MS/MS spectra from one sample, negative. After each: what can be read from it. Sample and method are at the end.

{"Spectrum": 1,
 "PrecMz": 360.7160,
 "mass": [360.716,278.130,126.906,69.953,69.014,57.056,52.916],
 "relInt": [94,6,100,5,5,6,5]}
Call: Reads as inorganic or metal-containing ion. (p = 0.65). Eluted at 995 s. CE 37.

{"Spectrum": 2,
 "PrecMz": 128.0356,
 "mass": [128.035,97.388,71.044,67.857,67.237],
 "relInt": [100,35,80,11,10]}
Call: Composition C5H6NO3-; not identified further. This scan alone may not settle the call. Some main peaks are unassigned, so the spectrum may be mixed. Eluted at 995 s. CE 37.

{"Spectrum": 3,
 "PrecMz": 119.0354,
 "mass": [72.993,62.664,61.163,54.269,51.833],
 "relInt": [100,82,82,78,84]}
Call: Precursor loses C2H6O to 72.993. Composition C4H7O4-; not identified further. This scan alone may not settle the call. Some main peaks are unassigned, so the spectrum may be mixed. Eluted at 995 s. CE 37.

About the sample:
Organism: Mus musculus
Acquired on: Thermo Q Exactive Plus Orbitrap
Study design: Primary hepatocytes from GLS2 knockout and wild-type mice were compared after a glutamine-free period and 60 min of glutamine resupply. The aim was to find metabolite features altered by GLS2 loss and to test a retention time prediction model for identifying them.
Genotype: wild type
Time: 60 min after glutamine
Material: primary hepatocytes
Treatment: 5 mM glutamine resupply after glutamine-free medium
Sample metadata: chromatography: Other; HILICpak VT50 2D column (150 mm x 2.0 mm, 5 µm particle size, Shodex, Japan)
Data set: GLS2KO vs WT mouse hepatocytes
Repository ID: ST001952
